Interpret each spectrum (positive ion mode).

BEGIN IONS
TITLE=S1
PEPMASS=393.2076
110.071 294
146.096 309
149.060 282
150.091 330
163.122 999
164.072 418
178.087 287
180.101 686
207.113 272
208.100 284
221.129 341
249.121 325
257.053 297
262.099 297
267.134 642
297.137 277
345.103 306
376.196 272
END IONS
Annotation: Low-mass fragments fit 163.122 C10H15N2+, 146.096 C10H12N+. tR 4.2 min.

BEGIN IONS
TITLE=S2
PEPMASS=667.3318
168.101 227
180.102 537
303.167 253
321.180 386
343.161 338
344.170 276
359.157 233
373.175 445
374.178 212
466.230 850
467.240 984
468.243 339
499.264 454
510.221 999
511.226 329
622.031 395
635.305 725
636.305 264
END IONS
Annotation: Precursor loses CH4O to 635.305. tR 4.9 min.

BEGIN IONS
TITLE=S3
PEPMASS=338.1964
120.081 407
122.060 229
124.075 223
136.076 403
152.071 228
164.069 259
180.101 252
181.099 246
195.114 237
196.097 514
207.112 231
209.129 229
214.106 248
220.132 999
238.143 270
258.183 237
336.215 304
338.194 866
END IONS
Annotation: Low-mass fragments fit 152.071 C8H10NO2+, 136.076 C8H10NO+, 122.060 C7H8NO+, 120.081 C8H10N+. Often a marker: 136.076 (tyrosine immonium), 120.081 (phenylalanine immonium); isomers are possible. Formula candidates: C18H28NO5+, score 0.20. tR 4.0 min.

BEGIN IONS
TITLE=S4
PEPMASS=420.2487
126.092 45 C7H12NO+
128.070 92 C6H10NO2+
162.127 57 C11H16N+
168.101 150
174.127 334 C12H16N+
175.130 58
180.102 76 C10H14NO2+
206.116 65
216.140 112
234.148 999 C14H20NO2+
235.150 207
251.174 61 C14H23N2O2+
293.186 59 C16H25N2O3+
295.113 45
295.163 167
299.209 42
359.230 107
420.248 55 C22H34N3O5+ (precursor)
END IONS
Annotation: Ion formula probably C22H34N3O5+. (p = 0.76). tR 4.8 min.

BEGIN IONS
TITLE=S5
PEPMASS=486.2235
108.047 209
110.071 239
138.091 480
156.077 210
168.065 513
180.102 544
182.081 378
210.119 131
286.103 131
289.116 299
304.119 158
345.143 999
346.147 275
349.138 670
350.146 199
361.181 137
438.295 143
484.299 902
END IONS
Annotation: Low-mass fragments fit 110.071 C5H8N3+. Often a marker: 110.071 (histidine immonium); isomers are possible. tR 4.7 min.

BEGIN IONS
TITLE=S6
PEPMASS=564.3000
110.071 171 C5H8N3+
136.077 159
164.073 216
170.095 195
180.103 440 C10H14NO2+
182.090 321
194.090 181
210.113 252 C11H16NO3+
212.102 478 C9H14N3O3+
242.111 173
254.111 418
255.112 224 C15H15N2O2+
272.122 999
273.121 223
304.117 158 C16H18NO5+
474.269 455 C24H36N5O5+
562.263 171
564.299 916 C27H42N5O8+ (precursor)
END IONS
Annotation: Ion formula probably C27H42N5O8+. This spectrum alone may not be enough to confirm it. (p = 0.51). tR 4.4 min.

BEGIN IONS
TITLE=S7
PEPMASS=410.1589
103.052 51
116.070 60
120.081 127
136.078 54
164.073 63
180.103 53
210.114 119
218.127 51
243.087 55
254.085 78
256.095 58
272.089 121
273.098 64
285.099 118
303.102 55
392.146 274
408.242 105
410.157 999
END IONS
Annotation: Low-mass fragments fit 120.081 C8H10N+, 116.070 C5H10NO2+. Often a marker: 120.081 (phenylalanine immonium); isomers are possible. tR 4.2 min.

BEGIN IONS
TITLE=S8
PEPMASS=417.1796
107.049 725 C7H7O+
130.065 355 C9H8N+
146.061 181 C9H8NO+
150.089 92
168.102 186 C9H14NO2+
180.103 149 C10H14NO2+
188.070 999 C11H10NO2+
189.074 152
206.117 143 C12H16NO2+
234.088 248 C13H14O4+•
234.148 394
236.105 127 C13H16O4+•
274.105 94
275.139 104 C15H19N2O3+
294.117 437
295.113 115
295.140 199
400.172 88
END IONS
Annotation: C25H25N2O4+; most likely C25H24N2O4 as [M+H]+. No structure assigned. A better scan would help confirm this. (p = 0.93). tR 4.9 min.

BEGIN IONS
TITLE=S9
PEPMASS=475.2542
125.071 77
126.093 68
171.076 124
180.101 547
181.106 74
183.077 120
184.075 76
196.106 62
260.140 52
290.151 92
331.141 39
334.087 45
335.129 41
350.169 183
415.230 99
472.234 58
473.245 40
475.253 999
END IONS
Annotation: Low-mass fragments fit 125.071 C6H9N2O+. tR 4.4 min.

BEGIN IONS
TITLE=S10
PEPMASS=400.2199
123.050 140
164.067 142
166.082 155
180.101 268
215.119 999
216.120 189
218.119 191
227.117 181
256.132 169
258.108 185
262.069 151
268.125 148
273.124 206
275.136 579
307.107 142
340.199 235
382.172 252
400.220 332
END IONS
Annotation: Precursor loses C2H4O2 to 340.199. tR 4.7 min.

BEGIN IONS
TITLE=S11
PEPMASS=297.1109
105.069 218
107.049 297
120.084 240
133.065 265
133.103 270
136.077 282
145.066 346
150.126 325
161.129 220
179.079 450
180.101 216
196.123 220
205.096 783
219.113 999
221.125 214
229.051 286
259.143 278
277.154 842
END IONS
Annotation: Ion formula probably C18H17O4+. Some main peaks are unassigned, so the spectrum may be mixed. tR 4.8 min.

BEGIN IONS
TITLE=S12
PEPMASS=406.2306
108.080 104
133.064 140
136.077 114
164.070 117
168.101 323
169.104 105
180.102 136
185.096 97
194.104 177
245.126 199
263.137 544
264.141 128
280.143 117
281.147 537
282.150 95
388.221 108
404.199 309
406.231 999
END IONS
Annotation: Precursor loses H2O to 388.221. Low-mass fragments fit 108.080 C7H10N+. tR 4.2 min.

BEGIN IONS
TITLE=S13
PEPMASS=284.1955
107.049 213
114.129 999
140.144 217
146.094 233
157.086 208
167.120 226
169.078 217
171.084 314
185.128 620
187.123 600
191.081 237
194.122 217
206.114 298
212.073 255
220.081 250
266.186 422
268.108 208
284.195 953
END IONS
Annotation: Precursor loses H2O to 266.186. Low-mass fragments fit 157.086 C8H13O3+, 140.144 C9H18N+, 107.049 C7H7O+. tR 3.8 min.

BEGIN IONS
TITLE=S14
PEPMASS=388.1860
112.087 101 C5H10N3+
133.064 438 C9H9O+
143.086 115 C11H11+
163.076 131 C10H11O2+
166.087 110
173.058 125 C9H7N3O+•
180.103 252
191.070 960 C11H11O3+
192.071 112
205.051 143
209.108 96 C14H13N2+
226.089 96
230.139 95 C11H20NO4+
311.124 144
353.146 131
371.156 137
386.206 95
388.185 999 C20H26N3O5+ (precursor)
END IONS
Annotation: Ion formula probably C20H26N3O5+. (p = 0.79). tR 4.4 min.

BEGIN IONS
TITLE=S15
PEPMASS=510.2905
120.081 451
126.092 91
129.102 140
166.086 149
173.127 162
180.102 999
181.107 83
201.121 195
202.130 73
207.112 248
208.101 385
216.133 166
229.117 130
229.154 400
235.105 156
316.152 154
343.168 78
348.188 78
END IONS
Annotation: Low-mass fragments fit 126.092 C7H12NO+, 120.081 C8H10N+. Often a marker: 120.081 (phenylalanine immonium); isomers are possible. tR 4.7 min.

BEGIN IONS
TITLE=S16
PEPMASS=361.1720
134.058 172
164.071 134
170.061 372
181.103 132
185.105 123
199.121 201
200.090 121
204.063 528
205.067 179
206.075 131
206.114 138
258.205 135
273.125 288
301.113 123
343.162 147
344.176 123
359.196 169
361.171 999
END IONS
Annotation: Precursor loses H2O to 343.162, C6H10O5 to 199.121. tR 4.4 min.

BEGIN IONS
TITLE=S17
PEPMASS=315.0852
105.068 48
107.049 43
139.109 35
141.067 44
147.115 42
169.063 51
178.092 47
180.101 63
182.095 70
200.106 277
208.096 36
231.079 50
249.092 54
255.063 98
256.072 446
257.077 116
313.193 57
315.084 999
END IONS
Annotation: C17H15O6+; most likely C17H14O6 as [M+H]+. No structure assigned. tR 4.5 min.

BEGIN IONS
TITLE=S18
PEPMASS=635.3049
133.087 57
166.087 50 C9H12NO2+
180.102 88 C10H14NO2+
181.104 40
289.157 35
305.185 54 C17H25N2O3+
343.164 999 C19H23N2O4+
344.169 396
345.173 70
466.232 45 C26H32N3O5+
467.238 51 C23H35N2O8+
468.246 35
469.257 63
510.222 44 C27H32N3O7+
511.223 44 C31H31N2O5+
512.232 57
633.339 49
635.308 151 C34H43N4O8+ (precursor)
END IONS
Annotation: Ion formula probably C34H43N4O8+. This spectrum alone may not be enough to confirm it. (p = 0.68). tR 4.7 min.

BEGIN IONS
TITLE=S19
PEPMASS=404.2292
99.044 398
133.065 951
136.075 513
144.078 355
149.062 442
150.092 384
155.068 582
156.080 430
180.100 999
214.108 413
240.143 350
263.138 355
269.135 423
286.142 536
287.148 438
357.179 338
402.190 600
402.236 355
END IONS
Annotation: Low-mass fragments fit 156.080 C11H10N+, 150.092 C9H12NO+, 99.044 C5H7O2+. tR 4.3 min.

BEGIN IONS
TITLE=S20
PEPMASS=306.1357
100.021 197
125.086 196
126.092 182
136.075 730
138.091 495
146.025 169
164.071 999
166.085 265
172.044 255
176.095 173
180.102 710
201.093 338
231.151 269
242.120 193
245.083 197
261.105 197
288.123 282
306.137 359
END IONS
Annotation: Precursor loses CH2O2 + H2O to 242.120. Low-mass fragments fit 126.092 C7H12NO+. tR 4.1 min.

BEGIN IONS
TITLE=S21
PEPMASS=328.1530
120.080 224 C8H10N+
126.092 124 C7H12NO+
136.076 141 C8H10NO+
137.080 145
146.060 172 C9H8NO+
150.093 122
164.069 108
165.072 238
167.088 114
182.095 270 C13H12N+
210.091 999 C14H12NO+
211.091 163
228.103 380
229.102 123 C18H13+
247.078 159
249.091 102 C17H13O2+
277.085 123
328.154 740 C19H22NO4+ (precursor)
END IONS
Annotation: C19H22NO4+; most likely C19H21NO4 as [M+H]+. No structure assigned. (p = 0.88). tR 4.2 min.
Ranked candidates for C19H21NO4 [M+H]+: 10% CCOC(=O)c1c(C)nc(C)c(C(=O)OCC)c1-c1ccccc1; 5% CC(C)(C)OC(=O)NCc1ccccc1-c1ccccc1C(=O)O; 85% something else

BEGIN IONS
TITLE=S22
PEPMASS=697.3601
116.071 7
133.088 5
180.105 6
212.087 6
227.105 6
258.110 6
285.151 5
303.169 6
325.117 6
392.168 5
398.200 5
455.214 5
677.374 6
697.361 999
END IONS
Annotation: Ion formula probably C30H58NaO16+. This ion alone may not settle the call. tR 4.0 min.

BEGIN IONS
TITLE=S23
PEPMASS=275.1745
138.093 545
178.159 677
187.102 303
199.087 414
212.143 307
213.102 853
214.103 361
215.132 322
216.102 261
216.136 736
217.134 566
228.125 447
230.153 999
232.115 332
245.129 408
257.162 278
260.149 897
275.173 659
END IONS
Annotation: Ion formula probably C16H23N2O2+. tR 4.5 min.

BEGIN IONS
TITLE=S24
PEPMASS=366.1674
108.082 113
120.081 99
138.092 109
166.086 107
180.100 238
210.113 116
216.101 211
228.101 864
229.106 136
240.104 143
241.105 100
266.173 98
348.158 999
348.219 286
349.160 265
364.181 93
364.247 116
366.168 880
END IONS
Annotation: Precursor loses H2O to 348.158. Low-mass fragments fit 120.081 C8H10N+. tR 4.5 min.

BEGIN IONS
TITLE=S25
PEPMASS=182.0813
91.054 98 C7H7+
94.032 58
97.968 122
106.065 80 C7H8N+
107.075 168
108.046 89
110.099 67
118.066 91
120.081 279 C8H10N+
121.087 110
122.090 59
136.077 999 C8H10NO+
137.077 98
138.097 81
162.095 67
164.069 103
165.021 57
180.100 62
END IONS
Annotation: C9H12NO3+; most likely C9H11NO3 as [M+H]+. No structure assigned. (p = 0.76). tR 4.6 min.

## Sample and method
Organism or sample type: Homo sapiens
MS platform: maXis
Preparation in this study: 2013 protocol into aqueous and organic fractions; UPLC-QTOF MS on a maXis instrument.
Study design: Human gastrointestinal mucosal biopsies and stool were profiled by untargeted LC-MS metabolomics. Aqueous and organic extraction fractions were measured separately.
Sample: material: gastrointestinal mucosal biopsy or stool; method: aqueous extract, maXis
Data set: Human dataset
Tags: Human, Gastrointestinal tract
Accession: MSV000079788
